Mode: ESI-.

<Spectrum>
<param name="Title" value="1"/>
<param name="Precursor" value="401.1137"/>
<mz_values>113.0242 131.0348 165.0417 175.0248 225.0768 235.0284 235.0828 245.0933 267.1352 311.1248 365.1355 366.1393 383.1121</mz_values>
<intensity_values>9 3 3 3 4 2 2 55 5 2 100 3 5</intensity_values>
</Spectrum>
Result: [M+Cl]- of C17H22N2O7; probably Tryptophan 2-C-mannoside, NC(Cc1c(C2OC(CO)C(O)C(O)C2O)[nH]c2ccccc12)C(=O)O or a near isomer. Another ion of the same compound would help confirm this. (p = 0.70). Collision energy 20.
Peaks: 113.0242 C5H5O3-; 267.1352 C13H19N2O4- (C4H3ClO3 lost); 365.1355 C17H21N2O7- (HCl lost)

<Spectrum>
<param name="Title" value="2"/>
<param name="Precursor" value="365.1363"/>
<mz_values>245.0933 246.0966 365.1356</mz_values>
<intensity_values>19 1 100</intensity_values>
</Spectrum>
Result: [M-H]- of C17H22N2O7; probably Tryptophan 2-C-mannoside, NC(Cc1c(C2OC(CO)C(O)C(O)C2O)[nH]c2ccccc12)C(=O)O or a near isomer. A better scan would help confirm this. (p = 0.70). Collision energy 10.
Candidates for C17H22N2O7 [M-H]-, with the chance of each: Tryptophan 2-C-mannoside, NC(Cc1c(C2OC(CO)C(O)C(O)C2O)[nH]c2ccccc12)C(=O)O (0.07); O=C(O)C1Cc2c([nH]c3ccccc23)C(C(O)C(O)C(O)C(O)CO)N1 (0.04); something else (0.89)
Peaks: 245.0933 C13H13N2O3- (C4H8O4 lost); 365.1356 C17H21N2O7- (precursor)

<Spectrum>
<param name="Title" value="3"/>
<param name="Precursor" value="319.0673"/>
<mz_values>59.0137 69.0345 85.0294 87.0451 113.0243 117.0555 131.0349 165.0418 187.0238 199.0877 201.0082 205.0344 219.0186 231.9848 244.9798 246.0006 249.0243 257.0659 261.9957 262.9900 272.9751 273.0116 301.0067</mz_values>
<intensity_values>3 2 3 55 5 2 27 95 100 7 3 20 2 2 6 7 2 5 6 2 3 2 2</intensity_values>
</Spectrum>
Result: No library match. Formula: undetermined. Neutral losses: C5H8O4 to 187.0238. Fragments with one fitting formula: 87.0451 C4H7O2-. Collision energy 30.

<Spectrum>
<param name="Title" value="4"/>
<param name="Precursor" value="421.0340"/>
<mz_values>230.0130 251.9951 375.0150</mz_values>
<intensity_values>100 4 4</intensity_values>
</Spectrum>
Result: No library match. Candidate ion formulas, none certain: C17H13N2O9S-, score 0.21. Collision energy 20.

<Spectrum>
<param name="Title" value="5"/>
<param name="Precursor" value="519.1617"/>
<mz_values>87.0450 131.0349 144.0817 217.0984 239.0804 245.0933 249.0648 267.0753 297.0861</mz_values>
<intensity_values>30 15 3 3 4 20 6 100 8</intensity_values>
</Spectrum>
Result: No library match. Candidate ion formulas, none certain: C17H32N2O14P-, score 0.20. Fragments with one fitting formula: 87.0450 C4H7O2-. Collision energy 40.

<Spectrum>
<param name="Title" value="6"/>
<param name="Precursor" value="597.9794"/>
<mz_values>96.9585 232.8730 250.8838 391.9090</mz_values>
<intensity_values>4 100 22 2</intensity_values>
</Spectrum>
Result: Reads as inorganic or metal-containing ion. (p = 0.80). Collision energy 30.

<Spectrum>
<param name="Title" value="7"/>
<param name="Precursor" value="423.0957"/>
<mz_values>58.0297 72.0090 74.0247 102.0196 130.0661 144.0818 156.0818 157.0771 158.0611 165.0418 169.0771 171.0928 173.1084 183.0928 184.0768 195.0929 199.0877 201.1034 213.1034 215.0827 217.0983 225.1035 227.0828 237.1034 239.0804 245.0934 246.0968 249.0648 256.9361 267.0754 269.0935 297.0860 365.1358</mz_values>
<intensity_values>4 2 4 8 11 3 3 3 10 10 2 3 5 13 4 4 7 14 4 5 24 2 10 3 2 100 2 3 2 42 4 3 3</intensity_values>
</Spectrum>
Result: Best ion formula, uncertain: C17H21ClN2NaO7-. Another ion of the same compound would help confirm this. (p = 0.78). Collision energy 40.
Peaks: 74.0247 C2H4NO2-; 102.0196 C3H4NO3-; 130.0661 C9H8N-; 158.0611 C10H8NO-; 173.1084 C11H13N2-

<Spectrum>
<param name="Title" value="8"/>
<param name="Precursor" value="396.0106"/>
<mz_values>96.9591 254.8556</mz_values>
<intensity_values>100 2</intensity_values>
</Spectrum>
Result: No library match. Candidate ion formulas, none certain: C20H11ClNO4S-, score 0.10. Collision energy 30.

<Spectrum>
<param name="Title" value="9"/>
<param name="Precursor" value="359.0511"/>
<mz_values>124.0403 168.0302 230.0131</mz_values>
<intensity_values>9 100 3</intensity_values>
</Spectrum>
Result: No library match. Candidate ion formulas, none certain: C16H11N2O8-, score 0.09. Collision energy 30.

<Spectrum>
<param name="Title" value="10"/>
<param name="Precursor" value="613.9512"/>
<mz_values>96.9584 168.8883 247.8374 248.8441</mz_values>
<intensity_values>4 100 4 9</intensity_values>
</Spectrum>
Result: Reads as inorganic or metal-containing ion. A better scan would help confirm this. (p = 0.78). Collision energy 50.

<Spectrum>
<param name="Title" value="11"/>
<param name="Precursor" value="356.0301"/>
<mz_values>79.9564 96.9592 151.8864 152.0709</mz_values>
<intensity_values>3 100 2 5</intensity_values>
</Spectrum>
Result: Reads as inorganic or metal-containing ion. A better scan would help confirm this. (p = 0.78). Collision energy 50.

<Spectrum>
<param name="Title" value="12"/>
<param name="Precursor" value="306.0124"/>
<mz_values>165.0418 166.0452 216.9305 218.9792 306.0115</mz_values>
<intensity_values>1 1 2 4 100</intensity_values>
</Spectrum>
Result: Reads as inorganic or metal-containing ion. (p = 0.80). Collision energy 10.

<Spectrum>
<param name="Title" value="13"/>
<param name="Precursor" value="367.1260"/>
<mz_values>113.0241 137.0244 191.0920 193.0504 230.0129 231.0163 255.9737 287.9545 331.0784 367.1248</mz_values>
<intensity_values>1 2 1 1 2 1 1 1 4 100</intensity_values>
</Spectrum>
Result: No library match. Formula: undetermined. Neutral losses: C6H8O6 to 191.0920. Fragments with one fitting formula: 113.0241 C5H5O3-. Collision energy 15.

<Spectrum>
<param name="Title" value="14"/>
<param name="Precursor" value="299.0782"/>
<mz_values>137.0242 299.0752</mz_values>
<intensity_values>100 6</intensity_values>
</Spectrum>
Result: Ion C13H15O8-, likely [M-H]- of C13H16O8; structure open. (p = 0.87). Collision energy 10.
Candidates for C13H16O8 [M-H]-, with the chance of each: O=C(O)c1cccc(OC2OC(CO)C(O)C(O)C2O)c1 (0.05); glucosyl salicylate, O=C(OC1OC(CO)C(O)C(O)C1O)c1ccccc1O (0.05); Benzoic acid + 1O, O-Hex, O=C(O)c1ccc(OC2OC(CO)C(O)C(O)C2O)cc1 (0.04); 1-(4-Hydroxybenzoyl)glucose, O=C(OC1OC(CO)C(O)C(O)C1O)c1ccc(O)cc1 (0.04); something else (0.82)
Peaks: 137.0242 C7H5O3- (C6H10O5 lost); 299.0752 C13H15O8- (precursor)

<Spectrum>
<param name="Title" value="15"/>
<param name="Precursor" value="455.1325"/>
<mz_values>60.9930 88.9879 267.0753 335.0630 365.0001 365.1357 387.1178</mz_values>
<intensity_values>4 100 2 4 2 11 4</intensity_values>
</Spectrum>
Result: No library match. Candidate ion formulas, none certain: C19H23N2O11-, score 0.33. Collision energy 15.

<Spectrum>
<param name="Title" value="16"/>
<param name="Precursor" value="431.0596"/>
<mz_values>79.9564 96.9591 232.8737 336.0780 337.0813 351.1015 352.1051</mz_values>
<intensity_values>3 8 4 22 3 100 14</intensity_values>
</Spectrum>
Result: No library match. Candidate ion formulas, none certain: C16H19N2O8S2-, score 0.46. Neutral losses: SO3 to 351.1015. Collision energy 30.

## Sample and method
Source given for the study: Homo sapiens
Title: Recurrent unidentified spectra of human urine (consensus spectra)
